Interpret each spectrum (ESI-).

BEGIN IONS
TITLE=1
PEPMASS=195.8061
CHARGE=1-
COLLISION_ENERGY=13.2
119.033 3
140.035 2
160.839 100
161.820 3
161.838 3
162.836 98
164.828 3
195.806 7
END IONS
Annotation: Reads as inorganic or metal-containing ion. tR 5.5 min.

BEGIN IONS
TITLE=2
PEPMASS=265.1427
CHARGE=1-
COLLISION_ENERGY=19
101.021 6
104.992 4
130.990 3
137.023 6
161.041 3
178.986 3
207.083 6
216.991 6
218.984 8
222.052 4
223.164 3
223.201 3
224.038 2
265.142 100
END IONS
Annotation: Ion formula probably C15H21O4-. A better scan would help confirm this. tR 3.8 min.

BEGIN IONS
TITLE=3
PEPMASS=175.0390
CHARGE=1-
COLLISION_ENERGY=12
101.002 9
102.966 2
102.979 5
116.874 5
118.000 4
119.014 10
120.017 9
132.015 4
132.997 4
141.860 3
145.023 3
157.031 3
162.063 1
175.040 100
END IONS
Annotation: Ion formula probably C10H7O3-. tR 5.1 min.

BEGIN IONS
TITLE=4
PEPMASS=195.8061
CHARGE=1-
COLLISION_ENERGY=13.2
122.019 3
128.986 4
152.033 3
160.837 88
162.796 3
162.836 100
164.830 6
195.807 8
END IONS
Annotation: Reads as inorganic or metal-containing ion. tR 4.8 min.

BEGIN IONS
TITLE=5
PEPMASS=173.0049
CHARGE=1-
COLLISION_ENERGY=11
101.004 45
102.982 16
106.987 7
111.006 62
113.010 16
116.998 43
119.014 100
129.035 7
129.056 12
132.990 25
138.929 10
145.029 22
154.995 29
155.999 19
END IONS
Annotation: Precursor loses H2O to 154.995. Formula: undetermined. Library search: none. tR 6.1 min.

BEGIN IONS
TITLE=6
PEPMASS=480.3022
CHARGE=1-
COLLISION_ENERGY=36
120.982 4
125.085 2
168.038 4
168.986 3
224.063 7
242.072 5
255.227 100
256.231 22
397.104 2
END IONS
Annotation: Ion formula probably C23H47NO7P-. Some main peaks are unassigned, so the spectrum may be mixed. tR 3.8 min.

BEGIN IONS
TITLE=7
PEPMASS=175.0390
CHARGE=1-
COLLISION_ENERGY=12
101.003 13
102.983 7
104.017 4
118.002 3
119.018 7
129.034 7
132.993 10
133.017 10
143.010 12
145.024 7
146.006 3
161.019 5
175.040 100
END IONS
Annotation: Ion formula probably C10H7O3-. A better scan would help confirm this. tR 5.6 min.

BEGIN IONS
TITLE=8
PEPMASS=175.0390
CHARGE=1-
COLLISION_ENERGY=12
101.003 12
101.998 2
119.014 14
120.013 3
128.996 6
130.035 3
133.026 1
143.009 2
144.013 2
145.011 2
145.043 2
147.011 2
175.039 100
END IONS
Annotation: Reads as calcium adduct ion (CaC4H11N2O3-). A better scan would help confirm this. tR 6.0 min.

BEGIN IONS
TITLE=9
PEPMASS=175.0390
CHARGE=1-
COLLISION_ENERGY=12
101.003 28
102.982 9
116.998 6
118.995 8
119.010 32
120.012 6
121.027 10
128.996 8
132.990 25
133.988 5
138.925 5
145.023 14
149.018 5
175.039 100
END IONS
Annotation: Composition C10H7O3-; not identified further. A better scan would help confirm this. tR 3.4 min.

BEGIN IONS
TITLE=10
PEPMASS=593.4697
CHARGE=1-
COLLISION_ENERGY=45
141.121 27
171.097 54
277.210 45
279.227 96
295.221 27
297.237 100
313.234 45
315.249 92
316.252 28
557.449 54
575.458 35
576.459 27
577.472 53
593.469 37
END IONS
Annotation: Precursor loses H2O to 575.458, 2 H2O to 557.449. Formula: undetermined. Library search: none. tR 3.7 min.

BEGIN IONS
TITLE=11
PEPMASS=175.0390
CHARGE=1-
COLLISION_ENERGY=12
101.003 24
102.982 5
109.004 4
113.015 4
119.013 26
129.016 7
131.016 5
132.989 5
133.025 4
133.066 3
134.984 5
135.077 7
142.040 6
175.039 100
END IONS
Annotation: Reads as calcium adduct ion (CaC4H11N2O3-). A better scan would help confirm this. tR 4.5 min.

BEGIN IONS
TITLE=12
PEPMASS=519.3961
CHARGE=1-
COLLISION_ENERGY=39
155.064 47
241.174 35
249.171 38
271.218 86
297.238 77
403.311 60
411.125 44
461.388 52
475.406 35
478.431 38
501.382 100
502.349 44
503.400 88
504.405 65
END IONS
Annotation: Precursor loses CO2 to 475.406. Ranked ion formulas (unconfirmed): C31H55N2O2S- (score 0.46, explains 53%). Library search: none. tR 3.8 min.

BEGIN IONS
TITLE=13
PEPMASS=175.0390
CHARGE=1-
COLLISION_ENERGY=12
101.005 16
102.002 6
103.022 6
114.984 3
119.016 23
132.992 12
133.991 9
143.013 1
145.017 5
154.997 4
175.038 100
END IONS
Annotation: Reads as calcium adduct ion (CaC4H11N2O3-). tR 4.0 min.

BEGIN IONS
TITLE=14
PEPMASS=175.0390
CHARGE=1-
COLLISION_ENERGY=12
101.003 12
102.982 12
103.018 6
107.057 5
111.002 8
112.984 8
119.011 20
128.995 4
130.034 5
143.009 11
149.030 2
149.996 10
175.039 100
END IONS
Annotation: Reads as calcium adduct ion (CaC4H11N2O3-). A better scan would help confirm this. tR 4.3 min.

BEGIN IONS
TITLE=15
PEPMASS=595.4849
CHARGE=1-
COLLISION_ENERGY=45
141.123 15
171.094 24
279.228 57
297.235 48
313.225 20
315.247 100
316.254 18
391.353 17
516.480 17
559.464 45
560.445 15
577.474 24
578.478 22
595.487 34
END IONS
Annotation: Precursor loses H2O to 577.474, H2O + NH3 to 560.445, 2 H2O to 559.464. Formula: undetermined. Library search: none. tR 3.9 min.

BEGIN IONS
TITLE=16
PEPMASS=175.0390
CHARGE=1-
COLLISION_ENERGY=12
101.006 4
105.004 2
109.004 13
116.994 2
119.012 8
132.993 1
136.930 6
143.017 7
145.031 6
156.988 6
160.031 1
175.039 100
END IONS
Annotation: Ion formula probably C10H7O3-. tR 3.8 min.

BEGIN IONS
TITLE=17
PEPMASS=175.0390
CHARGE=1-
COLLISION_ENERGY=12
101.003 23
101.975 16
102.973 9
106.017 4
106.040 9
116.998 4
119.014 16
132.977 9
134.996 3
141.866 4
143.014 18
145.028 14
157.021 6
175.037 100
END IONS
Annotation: Precursor loses CH2O to 145.028, CH4O to 143.014. Low-mass fragments fit 106.040 C5H4N3-. Formula: undetermined. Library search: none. tR 4.9 min.

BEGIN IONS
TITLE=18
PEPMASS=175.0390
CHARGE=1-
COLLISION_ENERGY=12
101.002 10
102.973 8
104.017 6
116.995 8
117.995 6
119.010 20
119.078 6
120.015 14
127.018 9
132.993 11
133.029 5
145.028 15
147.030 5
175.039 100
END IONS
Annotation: Ion formula probably C10H7O3-. tR 4.6 min.

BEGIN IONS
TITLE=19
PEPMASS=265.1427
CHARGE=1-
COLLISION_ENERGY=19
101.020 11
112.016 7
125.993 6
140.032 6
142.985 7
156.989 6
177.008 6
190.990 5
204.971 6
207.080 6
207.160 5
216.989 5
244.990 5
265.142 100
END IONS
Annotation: Ion formula probably C15H21O4-. tR 4.1 min.

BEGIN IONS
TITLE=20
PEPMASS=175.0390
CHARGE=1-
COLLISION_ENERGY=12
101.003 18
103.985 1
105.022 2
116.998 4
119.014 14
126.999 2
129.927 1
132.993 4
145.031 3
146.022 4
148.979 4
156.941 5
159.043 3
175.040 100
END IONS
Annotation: Reads as calcium adduct ion (CaC4H11N2O3-). A better scan would help confirm this. tR 5.2 min.

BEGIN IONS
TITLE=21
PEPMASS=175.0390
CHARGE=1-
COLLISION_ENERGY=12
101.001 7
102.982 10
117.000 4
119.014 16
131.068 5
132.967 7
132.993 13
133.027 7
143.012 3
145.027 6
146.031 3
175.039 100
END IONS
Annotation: Reads as calcium adduct ion (CaC4H11N2O3-). tR 5.5 min.

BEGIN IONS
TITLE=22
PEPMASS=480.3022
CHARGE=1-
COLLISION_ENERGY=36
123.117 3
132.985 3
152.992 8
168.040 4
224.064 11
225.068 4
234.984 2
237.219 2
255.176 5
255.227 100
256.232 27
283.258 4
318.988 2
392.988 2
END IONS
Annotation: Ion formula probably C23H47NO7P-. tR 4.9 min.

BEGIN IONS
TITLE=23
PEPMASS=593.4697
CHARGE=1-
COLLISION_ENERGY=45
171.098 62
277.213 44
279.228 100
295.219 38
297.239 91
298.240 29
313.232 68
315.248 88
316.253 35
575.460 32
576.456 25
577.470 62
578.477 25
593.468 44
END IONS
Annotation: Precursor loses H2O to 575.460. Formula: undetermined. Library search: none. tR 3.8 min.

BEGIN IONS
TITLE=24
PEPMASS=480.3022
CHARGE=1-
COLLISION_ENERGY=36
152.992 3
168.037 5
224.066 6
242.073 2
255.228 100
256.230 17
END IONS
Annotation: Ion formula probably C23H47NO7P-. Some main peaks are unassigned, so the spectrum may be mixed. tR 4.7 min.

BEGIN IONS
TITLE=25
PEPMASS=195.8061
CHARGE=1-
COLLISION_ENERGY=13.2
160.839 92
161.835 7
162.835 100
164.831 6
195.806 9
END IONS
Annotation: Reads as inorganic or metal-containing ion. tR 5.0 min.

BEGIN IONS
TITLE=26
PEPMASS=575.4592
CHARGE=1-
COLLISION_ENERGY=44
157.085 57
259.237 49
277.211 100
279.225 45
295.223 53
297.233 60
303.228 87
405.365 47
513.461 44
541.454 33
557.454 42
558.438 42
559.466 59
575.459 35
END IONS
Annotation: Ranked ion formulas (unconfirmed): C31H63N2O7- (score 0.27, explains 74%). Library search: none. tR 3.4 min.

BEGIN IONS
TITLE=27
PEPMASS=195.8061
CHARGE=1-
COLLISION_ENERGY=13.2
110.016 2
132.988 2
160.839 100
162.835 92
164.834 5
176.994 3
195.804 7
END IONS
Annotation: Reads as inorganic or metal-containing ion. tR 5.3 min.

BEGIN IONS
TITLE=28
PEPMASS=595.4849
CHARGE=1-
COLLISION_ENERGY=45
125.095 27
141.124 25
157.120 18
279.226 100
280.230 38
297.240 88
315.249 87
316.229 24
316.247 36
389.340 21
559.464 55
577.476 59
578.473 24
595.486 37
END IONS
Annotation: Possibly a dimer of the ion at 297.240. Precursor loses H2O to 577.476, 2 H2O to 559.464. Formula: undetermined. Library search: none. tR 3.7 min.

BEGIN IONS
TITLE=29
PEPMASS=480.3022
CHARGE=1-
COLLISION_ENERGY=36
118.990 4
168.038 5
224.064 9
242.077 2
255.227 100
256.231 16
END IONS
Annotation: Ion formula probably C23H47NO7P-. Some main peaks are unassigned, so the spectrum may be mixed. tR 4.5 min.

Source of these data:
Sample origin: Homo sapiens
Mass spectrometer: Agilent 6550 QTOF
Method: HILIC negative mode
Material: follicular fluid
Run details: sample source: Follicular fluid; fertility status: Control
Dataset: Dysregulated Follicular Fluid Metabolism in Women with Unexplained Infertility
